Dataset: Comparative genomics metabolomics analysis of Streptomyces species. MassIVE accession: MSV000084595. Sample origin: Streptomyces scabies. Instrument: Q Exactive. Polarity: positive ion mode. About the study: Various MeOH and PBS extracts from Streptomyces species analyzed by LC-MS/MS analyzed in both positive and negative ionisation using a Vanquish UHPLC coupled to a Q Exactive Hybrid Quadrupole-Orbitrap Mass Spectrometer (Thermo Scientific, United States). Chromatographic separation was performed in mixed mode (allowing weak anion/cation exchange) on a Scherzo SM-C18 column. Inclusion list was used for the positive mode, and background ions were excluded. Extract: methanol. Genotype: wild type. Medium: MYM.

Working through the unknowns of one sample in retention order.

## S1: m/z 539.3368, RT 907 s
(81.071,12) [C6H9+]
(93.071,12) [C7H9+]
(95.086,24) [C7H11+]
(107.086,12) [C8H11+]
(109.102,12) [C8H13+]
(121.101,17) [C9H13+]
(123.081,37) [C8H11O+]
(137.096,17) [C9H13O+]
(149.023,100) [C8H5O3+]
(391.321,43) [C25H43O3+]
Annotation: Best ion formula, uncertain: C33H47O6+. This ion alone may not settle the call. Estimated probability 0.70.

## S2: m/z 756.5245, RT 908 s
(107.086,80) [C8H11+]
(123.081,41) [C8H11O+]
(125.096,100) [C8H13O+]
(149.096,79) [C10H13O+]
(153.091,48) [C9H13O2+]
(167.107,36) [C10H15O2+]
(265.180,22) [C16H25O3+]
(461.326,26) [C28H45O5+]
(657.436,58) [C39H61O8+]
(675.446,28) [C39H63O9+]
Annotation: Tentatively COCC1(O)OC(C2CC(C)C(C3(C)CCC(C4(C)CC(C)C5(OC(CC6CCC(C)C(C(C)C(=O)O)O6)CC(OC)C5C)O4)O3)O2)C(C)CC1C or a related isomer (C41H70O11, [M+NH4]+). Estimated probability 0.52.

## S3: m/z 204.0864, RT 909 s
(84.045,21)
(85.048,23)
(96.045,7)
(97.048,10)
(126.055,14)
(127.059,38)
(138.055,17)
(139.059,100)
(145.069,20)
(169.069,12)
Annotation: Composition C8H14NO5+; not identified further. Much of the strong signal is not assigned to this ion.

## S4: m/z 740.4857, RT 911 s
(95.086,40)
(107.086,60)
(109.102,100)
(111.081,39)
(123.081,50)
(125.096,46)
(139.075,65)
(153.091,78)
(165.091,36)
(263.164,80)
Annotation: Formula candidates: C40H71NO9P+ 0.75. Top candidate: [M+H]+ of C40H70NO9P. Under C40H71NO9P+: main product ions: 263.164 C16H23O3+, 165.091 C10H13O2+, 153.091 C9H13O2+, 139.075 C8H11O2+, 125.096 C8H13O+, 123.081 C8H11O+, 111.081 C7H11O+, 109.102 C8H13+, 107.086 C8H11+, 95.086 C7H11+.

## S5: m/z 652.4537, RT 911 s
(79.055,1) [C6H7+]
(81.071,10) [C6H9+]
(95.086,5) [C7H11+]
(107.086,1) [C8H11+]
(109.101,2) [C8H13+]
(124.037,2) [C4H7NNaO2+]
(143.031,2) [C4H8NaO4+]
(226.069,13) [C8H13NNaO5+]
(244.079,31) [C8H15NNaO6+]
(652.455,100) [C38H63NNaO6+ (precursor)]
Annotation: Ion C38H63NNaO6+, likely [M+Na]+ of C38H63NO6; structure open. Estimated probability 0.87.

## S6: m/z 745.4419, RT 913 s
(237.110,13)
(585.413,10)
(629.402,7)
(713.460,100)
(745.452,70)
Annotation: Formula candidates: C40H67NaO9P+ 0.12.

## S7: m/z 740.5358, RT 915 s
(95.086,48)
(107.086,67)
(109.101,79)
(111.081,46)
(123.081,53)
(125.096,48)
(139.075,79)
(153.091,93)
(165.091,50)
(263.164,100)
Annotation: Formula candidates: C47H70N3O4+ 0.16. Fragments with one fitting formula: 125.096 C8H13O+, 123.081 C8H11O+, 111.081 C7H11O+, 109.101 C8H13+, 107.086 C8H11+, 95.086 C7H11+.

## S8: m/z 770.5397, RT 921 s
(107.086,76) [C8H11+]
(123.081,43) [C8H11O+]
(125.096,100) [C8H13O+]
(149.096,76) [C10H13O+]
(153.091,46) [C9H13O2+]
(167.107,35) [C10H15O2+]
(265.180,23) [C16H25O3+]
(461.326,28) [C28H45O5+]
(657.436,57) [C39H61O8+]
(675.446,26) [C39H63O9+]
Annotation: Ion C42H76NO11+, likely [M+NH4]+ of C42H72O11; structure open. Estimated probability 0.81.

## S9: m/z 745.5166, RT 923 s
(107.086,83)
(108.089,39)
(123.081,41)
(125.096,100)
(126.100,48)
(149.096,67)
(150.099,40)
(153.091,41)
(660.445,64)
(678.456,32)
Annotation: Fragments with one fitting formula: 149.096 C10H13O+, 125.096 C8H13O+, 123.081 C8H11O+, 107.086 C8H11+.

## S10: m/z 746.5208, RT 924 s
(107.086,84) [C8H11+]
(108.089,49)
(123.081,40) [C8H11O+]
(125.096,100) [C8H13O+]
(126.099,50)
(149.096,65) [C10H13O+]
(150.099,46)
(153.091,42) [C9H13O2+]
(661.449,80) [C42H61O6+]
(679.458,40) [C42H63O7+]
Annotation: Best ion formula, uncertain: C43H72NO9+. Estimated probability 0.51.

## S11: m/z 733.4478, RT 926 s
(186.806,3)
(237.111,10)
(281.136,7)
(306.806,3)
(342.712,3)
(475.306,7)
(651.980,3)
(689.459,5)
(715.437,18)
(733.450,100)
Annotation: Ion C39H66NaO11+, likely [M+Na]+ of C39H66O11; structure open.

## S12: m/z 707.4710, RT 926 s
(93.071,27) [C7H9+]
(95.086,32) [C7H11+]
(107.086,90) [C8H11+]
(121.102,32) [C9H13+]
(123.081,46) [C8H11O+]
(125.096,100) [C8H13O+]
(149.096,81) [C10H13O+]
(153.091,49) [C9H13O2+]
(167.107,90) [C10H15O2+]
(265.180,48) [C16H25O3+]
Annotation: Composition C40H67O10+; not identified further. Estimated probability 0.93.
Ranked candidates: Nigericin, COC1CC(CC2CCC(C)C(C(C)C(=O)O)O2)OC2(OC(C)(C3CCC(C)(C4OC(C5OC(O)(CO)C(C)CC5C)CC4C)O3)CC2C)C1C as [M+H-H2O]+ 0.30 | COC1CC(CC2CCC(C)C(C(C)C(=O)O)O2)OC2(OC(C)(C3CCC(C)(C4OC(C5OC(C=O)C(C)CC5C)CC4C)O3)CC2C)C1C as [M+H]+ 0.14 | Abierixin, COC1CC(CC(O)CCC(C)C=C(C)C(=O)O)OC2(OC(C)(C3CCC(C)(C4OC(C5OC(O)(CO)C(C)CC5C)CC4C)O3)CC2C)C1C as [M+H-H2O]+ 0.05 | none of these 0.51

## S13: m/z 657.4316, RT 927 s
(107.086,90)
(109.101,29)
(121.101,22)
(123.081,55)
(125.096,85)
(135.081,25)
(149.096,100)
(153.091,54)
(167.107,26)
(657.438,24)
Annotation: Fragments with one fitting formula: 149.096 C10H13O+, 135.081 C9H11O+, 125.096 C8H13O+, 123.081 C8H11O+, 121.101 C9H13+, 109.101 C8H13+, 107.086 C8H11+.

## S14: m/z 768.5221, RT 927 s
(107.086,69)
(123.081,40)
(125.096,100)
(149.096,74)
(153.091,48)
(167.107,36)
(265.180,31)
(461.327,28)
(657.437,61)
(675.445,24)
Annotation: Fragments with one fitting formula: 153.091 C9H13O2+, 149.096 C10H13O+, 125.096 C8H13O+, 123.081 C8H11O+, 107.086 C8H11+.

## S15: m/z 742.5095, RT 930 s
(95.086,24) [C7H11+]
(107.086,84) [C8H11+]
(123.081,44) [C8H11O+]
(125.096,100) [C8H13O+]
(149.096,83) [C10H13O+]
(153.091,53) [C9H13O2+]
(167.107,33) [C10H15O2+]
(657.437,52) [C39H61O8+]
(675.447,28) [C39H63O9+]
(742.512,25) [C40H72NO11+ (precursor)]
Annotation: [M+NH4]+ of C40H68O11; best candidate, uncertain: Nigericin, COC1CC(CC2CCC(C)C(C(C)C(=O)O)O2)OC2(OC(C)(C3CCC(C)(C4OC(C5OC(O)(CO)C(C)CC5C)CC4C)O3)CC2C)C1C. Estimated probability 0.53.
Ranked candidates for C40H68O11 [M+NH4]+: Nigericin, COC1CC(CC2CCC(C)C(C(C)C(=O)O)O2)OC2(OC(C)(C3CCC(C)(C4OC(C5OC(O)(CO)C(C)CC5C)CC4C)O3)CC2C)C1C 0.53 | Abierixin, COC1CC(CC(O)CCC(C)C=C(C)C(=O)O)OC2(OC(C)(C3CCC(C)(C4OC(C5OC(O)(CO)C(C)CC5C)CC4C)O3)CC2C)C1C 0.12 | CC1CC(C)C(O)(CO)OC1C1CC(C)C(C2(C)CCC(C3(C)CC(C)C4(OC(CC5CCC(C)C(C(C)C(=O)O)O5)CC(CO)C4C)O3)O2)O1 0.04 | none of these 0.31
